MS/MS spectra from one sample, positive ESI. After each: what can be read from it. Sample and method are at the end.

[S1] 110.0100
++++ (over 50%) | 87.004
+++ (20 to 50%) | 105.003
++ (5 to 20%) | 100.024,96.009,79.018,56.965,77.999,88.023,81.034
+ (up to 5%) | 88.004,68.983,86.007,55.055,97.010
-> Probably not a sample metabolite as such: magnesium adduct ion, MgC3H4NO2+. Retention 0.6 min.

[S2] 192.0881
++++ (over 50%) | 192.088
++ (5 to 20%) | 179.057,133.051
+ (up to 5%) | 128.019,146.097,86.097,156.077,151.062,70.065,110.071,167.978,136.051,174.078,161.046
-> Likely formula C8H9N5O ([M+H]+, ion C8H10N5O+). Retention 0.6 min.

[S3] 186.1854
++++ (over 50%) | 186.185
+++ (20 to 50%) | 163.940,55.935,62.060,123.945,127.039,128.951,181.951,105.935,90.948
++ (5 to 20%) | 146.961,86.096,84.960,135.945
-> Composition C11H24NO+; not identified further. This scan alone may not settle the call. Some main peaks are unassigned, so the spectrum may be mixed. Retention 0.7 min.

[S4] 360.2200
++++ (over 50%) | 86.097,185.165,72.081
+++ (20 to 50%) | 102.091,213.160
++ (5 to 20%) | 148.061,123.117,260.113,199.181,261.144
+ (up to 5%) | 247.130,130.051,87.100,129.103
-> Fragments with one fitting formula: 123.117 C9H15+, 86.097 C5H12N+, 72.081 C4H10N+. Often a marker: 86.097 (leucine or isoleucine immonium); isomers are possible. Retention 0.7 min.

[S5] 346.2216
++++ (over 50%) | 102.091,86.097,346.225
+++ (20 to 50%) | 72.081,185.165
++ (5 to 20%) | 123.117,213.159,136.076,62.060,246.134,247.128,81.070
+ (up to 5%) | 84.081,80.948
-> Likely formula C17H31NO6 ([M+H]+, ion C17H32NO6+). This scan alone may not settle the call. Retention 0.7 min.
Structure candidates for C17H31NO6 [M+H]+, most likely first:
COC(=O)CC(OCCN1C(C)(C)CC(O)CC1(C)C)C(=O)OC: 0.10
CC1(C)CC(O)CC(C)(C)N1CCOC(=O)CCC(=O)OCCO (in silico): 0.07
CC1(C)CC(O)CC(C)(C)N1CCOCCOC(=O)CCC(=O)O (in silico): 0.04
other: 0.79
Assigned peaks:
346.225 = C17H32NO6+ precursor
246.134 = C11H20NO5+
136.076 = C8H10NO+
123.117 = C9H15+
102.091 = C5H12NO+
86.097 = C5H12N+
81.070 = C6H9+
72.081 = C4H10N+
62.060 = C2H8NO+

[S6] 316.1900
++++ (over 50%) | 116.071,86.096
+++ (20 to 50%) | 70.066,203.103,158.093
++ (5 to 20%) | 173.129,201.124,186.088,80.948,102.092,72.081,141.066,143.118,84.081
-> Best ion formula, uncertain: C19H26NO3+. The call may need more than this one scan. Retention 0.7 min.
Structure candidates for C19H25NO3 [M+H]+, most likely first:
O=C(C=CC=CCCCCc1ccc(O)c(O)c1)N1CCCC1 (in silico): 0.10
other: 0.90
Assigned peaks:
116.071 = C5H10NO2+
102.092 = C5H12NO+
86.096 = C5H12N+
84.081 = C5H10N+
72.081 = C4H10N+
70.066 = C4H8N+

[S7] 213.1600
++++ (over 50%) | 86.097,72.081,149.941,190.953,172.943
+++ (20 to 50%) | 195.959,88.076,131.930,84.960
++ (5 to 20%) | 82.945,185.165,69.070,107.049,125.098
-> Composition C11H21N2O2+; not identified further. Some main peaks are unassigned, so the spectrum may be mixed. Retention 0.8 min.

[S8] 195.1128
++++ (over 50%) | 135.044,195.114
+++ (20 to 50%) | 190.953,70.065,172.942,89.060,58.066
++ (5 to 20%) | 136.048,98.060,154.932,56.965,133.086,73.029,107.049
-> Likely formula C10H14N2O2 ([M+H]+, ion C10H15N2O2+). Retention 0.8 min.
Structure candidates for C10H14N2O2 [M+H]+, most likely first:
O=C1C2CCCN2C(=O)C2CCCN12: 0.14
4-[(2-aminoethylamino)methyl]benzoic acid, NCCNCc1ccc(C(=O)O)cc1: 0.05
other: 0.81
Assigned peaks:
195.114 = C10H15N2O2+ precursor
135.044 = C8H7O2+ (C2H8N2 lost)
107.049 = C7H7O+ (C3H8N2O lost)
98.060 = C5H8NO+ (C5H7NO lost)
73.029 = C3H5O2+
70.065 = C4H8N+
58.066 = C3H8N+

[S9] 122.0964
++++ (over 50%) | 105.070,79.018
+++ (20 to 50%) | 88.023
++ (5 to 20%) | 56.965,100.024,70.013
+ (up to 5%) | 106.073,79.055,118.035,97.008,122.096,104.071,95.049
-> Composition C8H12N+; not identified further. Another ion of the same compound would help confirm this. Retention 0.8 min.

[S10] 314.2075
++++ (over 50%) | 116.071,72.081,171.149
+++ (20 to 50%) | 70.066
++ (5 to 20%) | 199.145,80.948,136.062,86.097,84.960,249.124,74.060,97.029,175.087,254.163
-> Tentatively Val-Val-Pro, CC(C)C(N)C(=O)NC(C(=O)N1CCCC1C(=O)O)C(C)C or a related isomer (C15H27N3O4, [M+H]+). Retention 0.9 min.
Structure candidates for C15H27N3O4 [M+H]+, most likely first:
Val-Val-Pro, CC(C)C(N)C(=O)NC(C(=O)N1CCCC1C(=O)O)C(C)C: 0.59
other: 0.41
Assigned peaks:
199.145 = C10H19N2O2+
171.149 = C9H19N2O+
136.062 = C7H8N2O+•
116.071 = C5H10NO2+
97.029 = C5H5O2+
86.097 = C5H12N+
74.060 = C3H8NO+
72.081 = C4H10N+
70.066 = C4H8N+

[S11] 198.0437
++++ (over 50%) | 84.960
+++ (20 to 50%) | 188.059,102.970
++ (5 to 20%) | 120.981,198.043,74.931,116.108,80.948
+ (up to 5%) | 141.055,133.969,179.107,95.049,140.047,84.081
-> Probably not a sample metabolite as such: calcium adduct ion, CaC7H12NO3+. Retention 0.9 min.

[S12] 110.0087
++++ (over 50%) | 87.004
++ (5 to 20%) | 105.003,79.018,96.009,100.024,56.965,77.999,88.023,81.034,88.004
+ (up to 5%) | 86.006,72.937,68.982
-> Probably not a sample metabolite as such: magnesium adduct ion, MgC3H4NO2+. Retention 1.0 min.

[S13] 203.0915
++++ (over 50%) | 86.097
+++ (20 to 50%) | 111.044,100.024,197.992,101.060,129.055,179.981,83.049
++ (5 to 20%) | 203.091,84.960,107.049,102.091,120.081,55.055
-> Fragments with one fitting formula: 120.081 C8H10N+, 55.055 C4H7+. Retention 1.0 min.

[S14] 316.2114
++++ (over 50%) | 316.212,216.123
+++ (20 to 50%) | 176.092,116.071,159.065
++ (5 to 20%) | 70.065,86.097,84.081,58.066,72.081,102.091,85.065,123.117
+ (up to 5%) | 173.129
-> [M+H]+ of C16H29NO5; best candidate, uncertain: COC(=O)CCC(=O)OCCN1C(C)(C)CC(O)CC1(C)C. Retention 1.0 min.
Structure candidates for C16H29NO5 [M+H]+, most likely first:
COC(=O)CCC(=O)OCCN1C(C)(C)CC(O)CC1(C)C: 0.61
C=C(CC(=O)OC)OOCCN1C(C)(C)CC(O)CC1(C)C: 0.06
COC(=O)CCC(=O)OCCN1C(C)(C)CCC(O)C1(C)C: 0.03
other: 0.30
Assigned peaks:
316.212 = C16H30NO5+ precursor
216.123 = C10H18NO4+
176.092 = C7H14NO4+
159.065 = C7H11O4+
123.117 = C9H15+
116.071 = C5H10NO2+
102.091 = C5H12NO+
86.097 = C5H12N+
85.065 = C5H9O+
84.081 = C5H10N+
72.081 = C4H10N+
70.065 = C4H8N+
58.066 = C3H8N+

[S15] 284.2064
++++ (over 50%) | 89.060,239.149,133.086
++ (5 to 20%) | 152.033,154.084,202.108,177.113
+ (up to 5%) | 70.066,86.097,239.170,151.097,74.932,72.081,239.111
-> Likely formula C12H26O6 ([M+NH4]+, ion C12H30NO6+). Retention 1.0 min.
Structure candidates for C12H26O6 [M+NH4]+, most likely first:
3,6,9,12,15-Pentaoxaheptadecan-1-ol, CCOCCOCCOCCOCCOCCO: 0.54
other: 0.46
Assigned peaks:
239.149 = C10H23O6+ (C2H7N lost)
133.086 = C6H13O3+
89.060 = C4H9O2+

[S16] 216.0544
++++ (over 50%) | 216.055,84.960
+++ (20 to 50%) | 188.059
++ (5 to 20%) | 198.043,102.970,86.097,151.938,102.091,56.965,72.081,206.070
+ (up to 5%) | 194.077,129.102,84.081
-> Probably not a sample metabolite as such: calcium adduct ion, CaC7H14NO4+. Retention 1.0 min.

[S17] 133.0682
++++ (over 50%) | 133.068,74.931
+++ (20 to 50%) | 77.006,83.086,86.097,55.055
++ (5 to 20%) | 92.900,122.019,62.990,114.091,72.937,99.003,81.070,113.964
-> Precursor loses C4H8 to 77.006. Fragments with one fitting formula: 83.086 C6H11+, 55.055 C4H7+. Retention 1.1 min.

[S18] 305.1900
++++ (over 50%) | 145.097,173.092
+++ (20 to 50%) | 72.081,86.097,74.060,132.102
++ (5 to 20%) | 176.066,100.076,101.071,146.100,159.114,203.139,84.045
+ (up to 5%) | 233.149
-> Fragments with one fitting formula: 145.097 C6H13N2O2+, 101.071 C4H9N2O+, 86.097 C5H12N+, 84.045 C4H6NO+, 74.060 C3H8NO+, 72.081 C4H10N+. Often a marker: 86.097 (leucine or isoleucine immonium); isomers are possible. Retention 1.1 min.

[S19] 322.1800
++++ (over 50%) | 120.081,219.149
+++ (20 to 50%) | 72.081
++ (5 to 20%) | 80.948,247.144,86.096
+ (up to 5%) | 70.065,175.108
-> Fragments with one fitting formula: 120.081 C8H10N+, 86.096 C5H12N+, 72.081 C4H10N+. Often a marker: 120.081 (phenylalanine immonium); isomers are possible. Tentative formulas, best first: C13H28N3O4S+ (86% of fragment height). Retention 1.2 min.

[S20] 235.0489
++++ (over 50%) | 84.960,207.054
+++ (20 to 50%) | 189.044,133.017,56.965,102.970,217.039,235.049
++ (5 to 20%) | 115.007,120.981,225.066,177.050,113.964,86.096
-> Probably not a sample metabolite as such: calcium adduct ion, CaC7H15O6+. Retention 1.2 min.

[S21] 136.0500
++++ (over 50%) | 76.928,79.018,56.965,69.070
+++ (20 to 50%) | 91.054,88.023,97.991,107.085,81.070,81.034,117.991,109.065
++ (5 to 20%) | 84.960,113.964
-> Fragments with one fitting formula: 81.070 C6H9+, 79.018 C5H3O+, 69.070 C5H9+. Retention 1.2 min.

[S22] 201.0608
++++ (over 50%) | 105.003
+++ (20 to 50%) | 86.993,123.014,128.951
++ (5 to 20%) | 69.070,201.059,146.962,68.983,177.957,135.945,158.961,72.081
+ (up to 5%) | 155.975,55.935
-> Precursor loses C6H6 to 123.014. Retention 1.2 min.

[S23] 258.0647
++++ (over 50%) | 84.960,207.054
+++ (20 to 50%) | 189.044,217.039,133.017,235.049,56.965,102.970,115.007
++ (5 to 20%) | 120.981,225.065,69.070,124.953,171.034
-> Probably not a sample metabolite as such: calcium adduct ion, CaC9H16NO5+. Retention 1.2 min.

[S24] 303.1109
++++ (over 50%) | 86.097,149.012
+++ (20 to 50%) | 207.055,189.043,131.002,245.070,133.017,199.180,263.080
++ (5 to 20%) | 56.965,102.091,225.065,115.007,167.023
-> Precursor loses C6H6 to 225.065. Fragments with one fitting formula: 86.097 C5H12N+. Often a marker: 86.097 (leucine or isoleucine immonium); isomers are possible. Retention 1.2 min.

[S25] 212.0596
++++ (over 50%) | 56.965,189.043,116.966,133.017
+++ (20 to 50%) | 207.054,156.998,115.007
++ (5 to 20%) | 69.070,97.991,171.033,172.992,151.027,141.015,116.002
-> Probably not a sample metabolite as such: calcium adduct ion, CaC8H14NO3+. Retention 1.2 min.

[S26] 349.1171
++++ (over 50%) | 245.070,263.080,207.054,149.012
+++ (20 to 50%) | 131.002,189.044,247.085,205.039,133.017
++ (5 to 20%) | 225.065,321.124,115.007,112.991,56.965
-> Precursor loses CO to 321.124. Tentative formulas, best first: C12H21N4O6S+ (97% of fragment height). Retention 1.2 min.

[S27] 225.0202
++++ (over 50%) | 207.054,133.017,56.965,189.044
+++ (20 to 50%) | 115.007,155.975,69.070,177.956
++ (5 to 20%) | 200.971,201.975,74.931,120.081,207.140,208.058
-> Precursor loses HCl to 189.044. Retention 1.3 min.

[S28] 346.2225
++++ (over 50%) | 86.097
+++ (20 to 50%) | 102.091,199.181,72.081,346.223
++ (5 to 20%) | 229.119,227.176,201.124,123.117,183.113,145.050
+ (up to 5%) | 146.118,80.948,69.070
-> Best ion formula, uncertain: C17H32NO6+. The call may need more than this one scan. Retention 1.3 min.
Structure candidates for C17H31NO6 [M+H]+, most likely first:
CC1(C)CC(O)CC(C)(C)N1CCOC(=O)CCC(=O)OCCO (in silico): 0.07
COC(=O)CC(OCCN1C(C)(C)CC(O)CC1(C)C)C(=O)OC: 0.05
other: 0.88
Assigned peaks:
346.223 = C17H32NO6+ precursor
145.050 = C6H9O4+
123.117 = C9H15+
102.091 = C5H12NO+
86.097 = C5H12N+
72.081 = C4H10N+

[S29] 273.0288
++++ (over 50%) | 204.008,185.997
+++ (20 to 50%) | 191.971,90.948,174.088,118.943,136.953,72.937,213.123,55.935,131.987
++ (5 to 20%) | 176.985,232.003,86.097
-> Tentative formulas, best first: C8H9N4O5S+ (53% of fragment height). Retention 1.3 min.

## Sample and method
Source given for the study: environmental samples
Acquired on: Q Exactive
Preparation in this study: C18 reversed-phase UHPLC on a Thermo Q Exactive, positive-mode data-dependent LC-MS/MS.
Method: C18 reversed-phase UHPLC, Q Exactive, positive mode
Data set: EMP 500 Metabolomics
MassIVE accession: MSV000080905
